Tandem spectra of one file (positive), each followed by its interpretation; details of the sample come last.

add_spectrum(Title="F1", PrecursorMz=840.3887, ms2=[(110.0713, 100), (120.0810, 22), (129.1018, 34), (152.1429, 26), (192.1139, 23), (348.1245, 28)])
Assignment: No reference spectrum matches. No confident formula. Small ions: 152.1429 C10H18N+, 129.1018 C6H13N2O+, 120.0810 C8H10N+, 110.0713 C5H8N3+. The spectrum may be mixed. Retention time: 12.7 min. CE 50.

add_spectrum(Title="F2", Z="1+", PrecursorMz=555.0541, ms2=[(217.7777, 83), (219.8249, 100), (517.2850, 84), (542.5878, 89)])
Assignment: Reads as inorganic or metal-containing ion. Retention time: 8.4 min. CE 50.

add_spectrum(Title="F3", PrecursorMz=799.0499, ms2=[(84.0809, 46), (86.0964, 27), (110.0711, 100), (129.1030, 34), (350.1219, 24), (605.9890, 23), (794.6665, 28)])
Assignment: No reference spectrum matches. No confident formula. Small ions: 110.0711 C5H8N3+, 86.0964 C5H12N+, 84.0809 C5H10N+. The spectrum may be mixed. Retention time: 12.7 min. CE 50.

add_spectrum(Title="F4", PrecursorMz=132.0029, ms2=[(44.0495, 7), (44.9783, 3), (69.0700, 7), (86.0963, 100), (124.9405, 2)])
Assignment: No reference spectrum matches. No confident formula. The spectrum may be mixed. Retention time: 8.5 min. CE 50.

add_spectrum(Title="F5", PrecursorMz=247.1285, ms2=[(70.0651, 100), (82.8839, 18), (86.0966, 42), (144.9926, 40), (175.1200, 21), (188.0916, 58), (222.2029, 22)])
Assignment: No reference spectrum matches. Candidate ion formulas, none certain: C10H19N2O5+, score 0.68. If right, neutral C10H18N2O5, [M+H]+. If C10H19N2O5+: assigned ions: 188.0916 C8H14NO4+, 86.0966 C5H12N+, 70.0651 C4H8N+. The spectrum may be mixed. Retention time: 9.0 min. CE 50.

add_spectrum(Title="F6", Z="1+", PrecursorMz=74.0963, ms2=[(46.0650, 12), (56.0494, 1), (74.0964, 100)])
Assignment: Ion formula C4H12N+; adduct and structure open. Class: Organonitrogen compounds. Retention time: 11.2 min. CE 50.
Peaks: m/z 46.0650 C2H8N+ loss of C2H4; m/z 74.0964 C4H12N+ (precursor)

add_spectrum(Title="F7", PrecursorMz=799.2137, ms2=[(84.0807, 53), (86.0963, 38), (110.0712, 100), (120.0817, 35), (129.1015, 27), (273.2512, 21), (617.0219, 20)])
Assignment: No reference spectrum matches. No confident formula. Small ions: 110.0712 C5H8N3+, 86.0963 C5H12N+, 84.0807 C5H10N+. The spectrum may be mixed. Retention time: 12.9 min. CE 50.

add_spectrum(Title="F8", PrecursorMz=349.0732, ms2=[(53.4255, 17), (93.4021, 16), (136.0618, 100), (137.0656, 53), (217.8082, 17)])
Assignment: Ion formula C10H15N5O7P+; adduct and structure open. The selected precursor is its M+1 isotope peak. Retention time: 11.0 min. CE 50.

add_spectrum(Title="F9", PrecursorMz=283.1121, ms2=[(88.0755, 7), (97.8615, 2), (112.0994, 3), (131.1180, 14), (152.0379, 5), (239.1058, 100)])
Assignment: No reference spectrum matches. No confident formula. Small ions: 131.1180 C6H15N2O+, 88.0755 C4H10NO+. Retention time: 9.7 min. CE 50.

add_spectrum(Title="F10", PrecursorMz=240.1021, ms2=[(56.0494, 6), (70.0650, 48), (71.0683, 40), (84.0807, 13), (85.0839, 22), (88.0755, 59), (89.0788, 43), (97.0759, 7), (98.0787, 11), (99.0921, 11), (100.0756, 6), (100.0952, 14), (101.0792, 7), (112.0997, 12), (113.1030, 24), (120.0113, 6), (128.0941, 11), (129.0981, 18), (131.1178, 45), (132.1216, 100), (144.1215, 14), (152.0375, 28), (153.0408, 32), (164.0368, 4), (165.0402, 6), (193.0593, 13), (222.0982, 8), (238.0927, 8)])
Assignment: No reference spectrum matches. No confident formula. Small ions: 131.1178 C6H15N2O+, 100.0756 C5H10NO+, 97.0759 C5H9N2+, 88.0755 C4H10NO+, 84.0807 C5H10N+, 70.0650 C4H8N+, 56.0494 C3H6N+. The spectrum may be mixed. Retention time: 9.8 min. CE 50.

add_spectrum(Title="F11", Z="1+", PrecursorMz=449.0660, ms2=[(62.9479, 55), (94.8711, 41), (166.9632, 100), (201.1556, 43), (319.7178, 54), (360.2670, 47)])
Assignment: Reads as inorganic or metal-containing ion. Retention time: 10.7 min. CE 50.

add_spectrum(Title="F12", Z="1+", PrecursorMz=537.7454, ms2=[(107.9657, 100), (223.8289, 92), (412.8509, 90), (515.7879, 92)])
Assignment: Reads as inorganic or metal-containing ion. Retention time: 7.6 min. CE 50.

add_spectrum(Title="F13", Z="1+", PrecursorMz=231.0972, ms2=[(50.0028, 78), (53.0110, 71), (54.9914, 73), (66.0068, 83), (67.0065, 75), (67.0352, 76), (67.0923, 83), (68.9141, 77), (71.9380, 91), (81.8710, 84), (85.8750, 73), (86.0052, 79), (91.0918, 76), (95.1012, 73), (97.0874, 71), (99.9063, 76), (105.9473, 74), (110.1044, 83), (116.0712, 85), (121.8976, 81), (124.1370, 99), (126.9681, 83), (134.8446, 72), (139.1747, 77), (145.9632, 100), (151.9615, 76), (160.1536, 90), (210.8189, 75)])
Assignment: Ion formula C9H15N2O5+; adduct and structure open. This scan alone may not settle the call. Much of the strong signal is not assigned to this ion. Retention time: 11.3 min. CE 50.

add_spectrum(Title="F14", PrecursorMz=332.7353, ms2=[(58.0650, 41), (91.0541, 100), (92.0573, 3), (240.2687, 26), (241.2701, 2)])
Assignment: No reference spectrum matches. No confident formula. Small ions: 91.0541 C7H7+, 58.0650 C3H8N+. The spectrum may be mixed. Retention time: 7.9 min. CE 50.

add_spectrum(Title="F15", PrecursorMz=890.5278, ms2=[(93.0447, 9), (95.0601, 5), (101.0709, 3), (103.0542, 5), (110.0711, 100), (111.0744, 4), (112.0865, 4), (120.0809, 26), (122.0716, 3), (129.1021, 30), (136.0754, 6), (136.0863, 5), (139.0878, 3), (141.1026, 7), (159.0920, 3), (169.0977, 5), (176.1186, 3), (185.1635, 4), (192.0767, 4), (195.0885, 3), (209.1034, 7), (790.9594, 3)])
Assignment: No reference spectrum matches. No confident formula. Small ions: 141.1026 C7H13N2O+, 136.0754 C8H10NO+, 129.1021 C6H13N2O+, 120.0809 C8H10N+, 110.0711 C5H8N3+, 95.0601 C5H7N2+, 93.0447 C5H5N2+. The spectrum may be mixed. Retention time: 13.1 min. CE 50.

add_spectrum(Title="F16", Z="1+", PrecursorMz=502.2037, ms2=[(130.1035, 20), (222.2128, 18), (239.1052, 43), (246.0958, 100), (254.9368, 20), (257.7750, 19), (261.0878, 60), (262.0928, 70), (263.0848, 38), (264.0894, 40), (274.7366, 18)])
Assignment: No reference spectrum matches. No confident formula. Retention time: 9.7 min. CE 50.

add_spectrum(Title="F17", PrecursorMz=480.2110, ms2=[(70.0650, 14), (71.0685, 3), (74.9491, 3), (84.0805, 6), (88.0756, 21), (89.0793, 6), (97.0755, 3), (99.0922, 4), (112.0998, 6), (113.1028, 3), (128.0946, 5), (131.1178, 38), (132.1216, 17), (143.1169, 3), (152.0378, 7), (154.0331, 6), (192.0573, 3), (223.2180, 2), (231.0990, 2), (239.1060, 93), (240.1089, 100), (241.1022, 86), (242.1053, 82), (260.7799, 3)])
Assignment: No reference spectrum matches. No confident formula. Small ions: 131.1178 C6H15N2O+, 88.0756 C4H10NO+, 84.0805 C5H10N+, 70.0650 C4H8N+. The spectrum may be mixed. Retention time: 9.8 min. CE 50.

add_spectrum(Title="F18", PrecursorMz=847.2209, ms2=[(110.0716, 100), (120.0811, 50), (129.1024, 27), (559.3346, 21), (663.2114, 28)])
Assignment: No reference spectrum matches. No confident formula. Small ions: 129.1024 C6H13N2O+, 120.0811 C8H10N+, 110.0716 C5H8N3+. Retention time: 13.1 min. CE 50.

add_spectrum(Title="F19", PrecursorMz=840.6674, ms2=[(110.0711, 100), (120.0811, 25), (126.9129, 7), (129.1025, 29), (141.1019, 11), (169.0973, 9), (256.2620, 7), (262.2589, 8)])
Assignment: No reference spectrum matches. No confident formula. Small ions: 169.0973 C8H13N2O2+, 141.1019 C7H13N2O+, 129.1025 C6H13N2O+, 120.0811 C8H10N+, 110.0711 C5H8N3+. The spectrum may be mixed. Retention time: 13.1 min. CE 50.

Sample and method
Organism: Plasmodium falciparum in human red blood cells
Mass spectrometer: Thermo Orbitrap Exploris 240
Health: infected
Material: red blood cells
Treatment: vehicle (DMSO)
Strain: PfD7-GFP
Time: 12 h
Sample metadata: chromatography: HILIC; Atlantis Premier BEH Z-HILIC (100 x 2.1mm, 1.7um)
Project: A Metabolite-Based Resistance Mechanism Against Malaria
